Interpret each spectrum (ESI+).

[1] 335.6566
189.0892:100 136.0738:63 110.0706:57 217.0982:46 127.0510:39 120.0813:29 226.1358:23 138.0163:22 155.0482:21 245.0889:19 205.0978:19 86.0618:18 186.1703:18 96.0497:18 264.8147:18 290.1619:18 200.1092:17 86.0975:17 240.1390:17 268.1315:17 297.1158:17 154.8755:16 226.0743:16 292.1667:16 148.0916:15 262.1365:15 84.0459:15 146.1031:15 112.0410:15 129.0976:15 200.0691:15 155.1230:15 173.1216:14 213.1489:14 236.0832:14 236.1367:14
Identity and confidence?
Fragments with one fitting formula: 120.0813 C8H10N+, 110.0706 C5H8N3+. Commonly read as 120.0813 (phenylalanine immonium), 110.0706 (histidine immonium), though other structures fit. It comes off at 1.8 min.

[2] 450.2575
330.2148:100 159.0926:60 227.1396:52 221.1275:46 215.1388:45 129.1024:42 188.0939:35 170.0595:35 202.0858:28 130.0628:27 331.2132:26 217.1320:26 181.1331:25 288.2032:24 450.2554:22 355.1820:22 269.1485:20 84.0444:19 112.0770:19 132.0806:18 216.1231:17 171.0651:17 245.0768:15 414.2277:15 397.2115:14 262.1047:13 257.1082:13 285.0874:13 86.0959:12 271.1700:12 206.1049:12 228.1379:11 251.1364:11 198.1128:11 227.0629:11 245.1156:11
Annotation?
Precursor loses C6H10O5 to 288.2032. Fragments with one fitting formula: 132.0806 C9H10N+, 129.1024 C6H13N2O+, 86.0959 C5H12N+, 84.0444 C4H6NO+. Commonly read as 84.0444 (glutamate or glutamine fragment), though other structures fit. It comes off at 1.8 min.

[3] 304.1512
86.0964:100[C5H12N+] 132.1012:77[C6H14NO2+] 159.1131:63[C7H15N2O2+] 143.1171:37[C7H15N2O+] 145.0600:37[C5H9N2O3+] 127.0489:30 129.1030:24[C6H13N2O+] 240.1328:21[C11H18N3O3+ loss of CH2O2 + H2O] 110.0706:21[C5H8N3+] 215.9794:17 184.0073:15 114.0900:15 189.1220:14 117.0674:12 170.0593:11[C11H8NO+] 116.0693:11 166.0836:11 93.0464:11 88.0384:10[C3H6NO2+] 155.0427:10 155.0807:10[C7H11N2O2+] 223.1170:10[C9H19O6+ loss of C3H3N3] 197.9822:9 96.0430:9 128.0355:9 190.1259:9 173.0591:9[C11H9O2+] 185.0101:9 159.0903:8 154.0445:8 114.0664:8[C4H8N3O+] 146.0666:8 201.1060:8 97.0356:8 128.9737:8 164.0453:8[C7H6N3O2+]
Identity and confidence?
Ion formula C12H22N3O6+; adduct and structure open. This scan alone may not settle the call. Confidence 0.92. It comes off at 1.9 min.
Structure candidates for C12H21N3O6 [M+H]+, most likely first: 0.13 Asp-Gly-Leu, CC(C)CC(NC(=O)CNC(=O)C(N)CC(=O)O)C(=O)O; 0.08 Asp-Gly-Ile, CCC(C)C(NC(=O)CNC(=O)C(N)CC(=O)O)C(=O)O; 0.08 Gly-Asp-Leu, CC(C)CC(NC(=O)C(CC(=O)O)NC(=O)CN)C(=O)O; 0.04 Leu-Gly-Asp, CC(C)CC(N)C(=O)NCC(=O)NC(CC(=O)O)C(=O)O; 0.67 something else

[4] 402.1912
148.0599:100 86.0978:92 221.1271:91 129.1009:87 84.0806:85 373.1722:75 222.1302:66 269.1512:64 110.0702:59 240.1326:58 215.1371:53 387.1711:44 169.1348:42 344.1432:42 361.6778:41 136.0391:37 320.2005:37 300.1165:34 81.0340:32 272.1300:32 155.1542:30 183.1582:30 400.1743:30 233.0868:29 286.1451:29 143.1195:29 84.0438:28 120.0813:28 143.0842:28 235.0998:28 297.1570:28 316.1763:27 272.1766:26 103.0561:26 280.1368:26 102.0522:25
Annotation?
Fragments with one fitting formula: 155.1542 C9H19N2+, 120.0813 C8H10N+, 84.0806 C5H10N+, 84.0438 C4H6NO+, 81.0340 C5H5O+. Commonly read as 120.0813 (phenylalanine immonium), 84.0806 (lysine or pipecolate immonium), 84.0438 (glutamate or glutamine fragment), though other structures fit. It comes off at 1.7 min.

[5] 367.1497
110.0708:100 223.1555:46[C13H21NO2+•] 178.1340:37 188.0710:34[C11H10NO2+] 146.0595:25[C9H8NO+] 251.1507:22[C14H21NO3+•] 229.0966:15[C13H13N2O2+] 144.0809:11[C10H10N+] 130.0645:11[C9H8N+] 156.0788:9 332.1122:9[C17H18NO6+ loss of H2O + NH3] 138.0653:7 218.0645:7 86.0961:6[C5H12N+] 111.0732:6 183.0904:6 276.1221:6[C15H18NO4+ loss of C2H5NO3] 179.1370:6 258.1129:6[C15H16NO3+] 168.0802:6[C12H10N+] 224.1538:6 206.1284:6 116.0715:5[C5H10NO2+] 159.0932:5 120.0815:5[C8H10N+] 189.0723:4 129.1034:4 202.0819:4 170.0576:4 83.0614:4 118.0643:4 296.0908:4 132.0790:4 182.0535:3 184.0735:3 93.0443:3
What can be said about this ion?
Ion formula C17H23N2O7+; adduct and structure open. Confidence 0.98. It comes off at 1.9 min.

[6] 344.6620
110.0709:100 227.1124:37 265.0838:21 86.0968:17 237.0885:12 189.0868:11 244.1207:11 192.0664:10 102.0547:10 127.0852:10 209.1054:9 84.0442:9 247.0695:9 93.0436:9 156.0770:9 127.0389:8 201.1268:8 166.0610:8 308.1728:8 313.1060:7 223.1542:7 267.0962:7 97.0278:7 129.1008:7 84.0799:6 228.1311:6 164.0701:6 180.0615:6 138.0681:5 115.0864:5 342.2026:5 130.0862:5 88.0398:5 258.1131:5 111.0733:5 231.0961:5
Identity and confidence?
Fragments with one fitting formula: 115.0864 C5H11N2O+, 110.0709 C5H8N3+, 102.0547 C4H8NO2+, 88.0398 C3H6NO2+, 86.0968 C5H12N+, 84.0799 C5H10N+, 84.0442 C4H6NO+. Commonly read as 110.0709 (histidine immonium), 86.0968 (leucine or isoleucine immonium), though other structures fit. It comes off at 1.8 min.

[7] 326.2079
186.1235:100[C8H16N3O2+] 213.1213:58 141.1023:56[C7H13N2O+] 129.1030:52[C6H13N2O+] 84.0818:47 116.0719:46 127.0863:37[C6H11N2O+] 84.0459:31 183.1493:24[C10H19N2O+] 169.0970:24[C8H13N2O2+] 110.0713:17[C5H8N3+] 86.0957:16[C5H12N+] 244.1618:14 268.0922:13 120.0830:13 233.1129:13 195.1132:11[C10H15N2O2+] 155.0867:10 195.0863:10 216.0545:10 275.1037:9 156.0776:9[C6H10N3O2+] 168.1098:9 201.0566:9 184.1055:8 221.1253:8 288.1234:8 278.2040:8 161.0635:8 87.0561:8[C3H7N2O+] 82.0689:8 112.1103:8 139.1014:8 206.1163:8[C12H16NO2+] 155.1173:7[C8H15N2O+] 157.0800:7
Annotation?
Likely formula C16H27N3O4 ([M+H]+, ion C16H28N3O4+). This scan alone may not settle the call. Confidence 0.92. It comes off at 1.7 min.
Structure candidates for C16H27N3O4 [M+H]+, most likely first: 0.27 Ile-Pro-Pro, CCC(C)C(N)C(=O)N1CCCC1C(=O)N1CCCC1C(=O)O; 0.25 Leu-Pro-Pro, CC(C)CC(N)C(=O)N1CCCC1C(=O)N1CCCC1C(=O)O; 0.48 something else

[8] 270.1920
211.1464:100 84.0822:32 129.1029:31[C6H13N2O+] 270.1889:28 183.1499:28[C10H19N2O+ loss of C2H5N3O] 98.0603:27[C5H8NO+] 116.0704:25[C5H10NO2+] 212.1461:14 120.0798:13[C8H10N+] 110.0716:12[C5H8N3+] 136.0629:11[C7H8N2O+•] 166.1257:10 115.0844:9 138.0649:9 95.0605:9[C5H7N2+] 185.1040:8[C7H13N4O2+ loss of C5H11N] 86.0956:8[C5H12N+] 112.0389:8[C5H6NO2+] 112.0848:7 138.1266:7 157.1016:7 147.1134:6[C6H15N2O2+] 155.0815:6[C7H11N2O2+] 182.1604:6 98.9742:6 164.1006:6 242.1989:5[C11H24N5O+ loss of CO] 90.9483:5 130.0888:5 137.0434:5 251.0971:5 225.1710:5[C11H21N4O+ loss of CH3NO] 111.0743:5 200.0890:5 83.0693:4 179.1070:4
What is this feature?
Ion formula probably C12H24N5O2+. This scan alone may not settle the call. Confidence 0.71. It comes off at 1.7 min.
Structure candidates for C12H23N5O2 [M+H]+, most likely first: 0.25 cyclo(L-Leu-Arg), CC(C)CC1NC(=O)C(CCCNC(=N)N)NC1=O; 0.04 CCC(C)C1NC(=O)C(CCCNC(=N)N)NC1=O (in silico); 0.71 something else

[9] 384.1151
252.0732:100[C9H10N5O4+] 136.0736:34 215.1399:26 192.0529:23[C9H8N2O3+•] 129.1037:20 162.0787:17[C9H10N2O+•] 188.0563:15 286.1514:14 206.0670:14 171.0774:11 84.0435:10[C4H6NO+] 116.0704:10[C5H10NO2+] 253.0739:10 234.0623:9[C9H8N5O3+] 143.0784:9 84.0816:8[C5H10N+] 91.0540:7[C7H7+] 240.1410:7 110.0693:6 120.0857:6 173.0904:6 198.0911:6 225.1704:6 86.0599:6[C4H8NO+] 221.1280:5[C12H17N2O2+] 114.1037:5 112.0870:5[C5H10N3+] 251.1168:5 264.1245:5 139.0874:5[C7H11N2O+] 159.0743:5 207.0695:5 145.0859:5[C7H13O3+] 223.1032:5 211.1194:5[C9H15N4O2+] 181.0993:4
What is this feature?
Likely S-N6-succinyladenosine, O=C(O)CC(Nc1ncnc2c1ncn2C1OC(CO)C(O)C1O)C(=O)O or a close isomer (C14H17N5O8, [M+H]+). Confidence 0.74. It comes off at 1.7 min.
Structure candidates for C14H17N5O8 [M+H]+, most likely first: 0.45 S-N6-succinyladenosine, O=C(O)CC(Nc1ncnc2c1ncn2C1OC(CO)C(O)C1O)C(=O)O; 0.55 something else

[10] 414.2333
129.1023:100[C6H13N2O+] 187.1067:69 155.0817:65[C7H11N2O2+] 127.0855:64 244.1269:46 253.1164:40[C10H15N5O3+•] 147.0734:36 141.1033:34 136.0751:33[C8H10NO+] 156.0820:30 228.0985:29[C9H14N3O4+] 251.1155:29[C13H17NO4+•] 235.1094:26[C15H13N3+•] 285.1294:26 331.1312:26 204.0869:24 167.0907:23[C6H15O5+] 126.0513:23 152.0785:22 144.0795:22 90.0555:21[C3H8NO2+] 150.0550:21[C8H8NO2+] 84.0501:20 86.0977:20 171.0745:20[C5H9N5O2+•] 126.0921:20[C7H12NO+] 134.0601:20[C8H8NO+] 326.1310:20 120.0811:19[C8H10N+] 215.1224:18 250.1012:18 96.0440:18[C5H6NO+] 171.1141:18 175.1213:17 128.0931:16 232.1019:16
What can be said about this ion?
Ion formula probably C18H32N5O6+. This scan alone may not settle the call. Confidence 0.78. It comes off at 1.7 min.

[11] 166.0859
120.0809:100[C8H10N+ phenylalanine immonium] 103.0547:42[C8H7+ loss of CH5NO2] 84.9599:15 121.0836:11 91.0530:9 93.0686:7 104.0583:6 107.0476:6 77.0368:5 118.0682:5 79.0559:4 94.0647:4 145.0710:3 102.0457:3 119.0684:3 105.0453:2 94.0211:2 80.0476:2 82.9413:2
Best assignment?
Likely Phenylalanine, NC(Cc1ccccc1)C(=O)O (C9H11NO2, [M+H]+). This scan alone may not settle the call. Confidence 0.83. It comes off at 1.8 min.
Structure candidates for C9H11NO2 [M+H]+, most likely first: 0.83 Phenylalanine, NC(Cc1ccccc1)C(=O)O; 0.17 something else

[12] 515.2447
302.1353:100[C12H20N3O6+] 205.0842:25 245.1298:25[C14H17N2O2+] 259.0966:24 156.0830:23 155.0827:23 186.1234:23[C8H16N3O2+] 244.1272:23[C8H16N6O3+•] 116.0702:20[C5H10NO2+] 230.1262:20 141.1022:18[C7H13N2O+] 84.0451:18[C4H6NO+] 127.0848:18 213.0861:18[C9H13N2O4+] 143.1149:16 102.0546:16[C4H8NO2+] 156.0650:16[C7H10NO3+] 159.0782:16[C9H9N3+•] 110.0717:16[C5H8N3+] 171.0789:15[C10H9N3+•] 339.1738:14 96.0401:13 279.1439:13 284.1229:13 136.0410:13 359.1306:13[C12H19N6O7+] 298.1504:13 347.1131:13 494.2569:13 129.0645:13 229.1538:13[C11H21N2O3+] 238.0784:12[C5H12N5O6+] 357.1821:12 321.1343:12 326.9892:12 345.1522:12
What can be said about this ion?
Ion formula probably C21H35N6O9+. This scan alone may not settle the call. Confidence 0.73. It comes off at 1.7 min.
Structure candidates for C21H34N6O9 [M+H]+, most likely first: 0.13 CC(C)C(NC(=O)C(N)CC(N)=O)C(=O)N1CCCC1C(=O)NCC(=O)NC(CCC(=O)O)C(=O)O (in silico); 0.87 something else

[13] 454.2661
215.1388:100[C10H19N2O3+] 216.1451:20 129.1040:20 454.2675:17[C21H36N5O6+ precursor] 240.1316:15 84.0810:14[C5H10N+] 169.1369:11 127.0875:11[C6H11N2O+] 254.1490:9[C12H20N3O3+] 222.1244:8[C11H16N3O2+] 187.1047:6 116.0704:6[C5H10NO2+] 331.2198:6 296.1790:5 338.1872:5[C20H24N3O2+] 209.0926:5[C10H13N2O3+] 351.1251:5 181.1338:4[C10H17N2O+] 155.0827:4 217.1490:4 295.1393:4[C13H19N4O4+] 337.1880:4[C16H25N4O4+] 400.1883:4 112.0757:4 223.1116:4 130.0518:4 227.1400:4 128.0705:3 156.0784:3 330.2065:3 434.1990:3 132.0841:3 278.0731:3 143.1188:3 353.2032:3 186.1189:3
What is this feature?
Likely formula C21H35N5O6 ([M+H]+, ion C21H36N5O6+). Confidence 0.90. It comes off at 1.9 min.
Structure candidates for C21H35N5O6 [M+H]+, most likely first: 0.22 CC(C)C(NC(=O)C1CCCN1C(=O)C(CCCCN)NC(=O)C1CCC(=O)N1)C(=O)O (in silico); 0.78 something else

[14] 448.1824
159.0910:100[C10H11N2+] 330.2151:91 170.0597:39[C11H8NO+] 227.1390:36[C11H19N2O3+] 130.0524:34[C8H6N2+•] 221.1278:31[C12H17N2O2+] 188.0922:25 269.1486:24[C13H21N2O4+] 202.0853:21[C12H12NO2+] 295.1819:20[C19H23N2O+] 132.0790:19 217.1298:18[C8H17N4O3+] 181.1360:17 198.1155:16[C13H14N2+•] 86.0960:15[C5H12N+] 112.0750:15[C6H10NO+] 116.0704:14[C5H10NO2+] 129.1012:14 262.1007:13 331.2160:13 115.0532:13 216.1201:13 147.0753:12 271.1711:12 286.0904:12 288.2039:11 313.1942:11 431.1589:11 206.1011:11 154.0861:10[C8H12NO2+] 288.1660:10 197.0598:10[C13H9O2+] 199.1155:9 160.0965:9 84.0810:9[C5H10N+] 181.0644:9[C13H9O+]
What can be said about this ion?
Likely formula C20H25N5O7 ([M+H]+, ion C20H26N5O7+). This scan alone may not settle the call. Confidence 0.72. It comes off at 1.9 min.
Structure candidates for C20H25N5O7 [M+H]+, most likely first: 0.16 NC(=O)CCC(NC(=O)C(CC(=O)O)NC(=O)C(N)Cc1c[nH]c2ccccc12)C(=O)O; 0.08 NC(=O)CC(NC(=O)C(CCC(=O)O)NC(=O)C(N)Cc1c[nH]c2ccccc12)C(=O)O; 0.03 NC(=O)CC(NC(=O)C(Cc1c[nH]c2ccccc12)NC(=O)C(N)CCC(=O)O)C(=O)O; 0.73 something else

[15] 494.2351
136.0755:100[C8H10NO+] 293.1514:73 440.2060:53 116.0718:49 230.1363:46 279.1312:40 410.1931:39[C19H28N3O7+ loss of CH8O4] 323.1495:30[C17H23O6+] 84.0428:29 312.1530:29 411.1979:26[C16H31N2O10+ loss of C4H5NO] 212.1295:26[C14H16N2+•] 129.1029:24[C6H13N2O+] 231.1425:23 196.1333:20[C11H18NO2+] 333.1462:19[C17H21N2O5+] 295.1327:19 359.1833:18 198.0793:18[C12H10N2O+•] 96.0453:17[C5H6NO+] 180.0654:17[C9H10NO3+] 239.1402:17[C12H19N2O3+] 266.1156:16[C14H18O5+•] 155.0855:15[C12H11+] 84.0801:15[C5H10N+] 235.1185:15[C10H19O6+] 210.0793:15[C13H10N2O+•] 289.1419:14[C17H21O4+] 394.2267:14 215.1351:14 227.0671:14[C9H11N2O5+] 340.1461:13 110.0697:13 102.0538:13 227.1148:12[C11H17NO4+•] 297.1137:12
What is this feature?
Likely formula C20H35N3O11 ([M+H]+, ion C20H36N3O11+). This scan alone may not settle the call. Confidence 0.70. It comes off at 1.7 min.

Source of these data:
Source given for the study: multiple bacteria species
Mass spectrometer: maXis
Study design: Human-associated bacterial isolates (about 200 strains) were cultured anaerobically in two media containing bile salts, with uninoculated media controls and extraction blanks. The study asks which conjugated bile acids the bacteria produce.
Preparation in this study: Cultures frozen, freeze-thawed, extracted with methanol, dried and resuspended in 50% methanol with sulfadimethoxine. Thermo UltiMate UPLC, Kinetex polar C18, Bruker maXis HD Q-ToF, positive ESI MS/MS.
Strain: Bacteroides sp. D2
Medium: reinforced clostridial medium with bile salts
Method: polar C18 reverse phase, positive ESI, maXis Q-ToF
Extract: methanol
Material: bacterial culture
Time: 72 h anaerobic incubation
Title: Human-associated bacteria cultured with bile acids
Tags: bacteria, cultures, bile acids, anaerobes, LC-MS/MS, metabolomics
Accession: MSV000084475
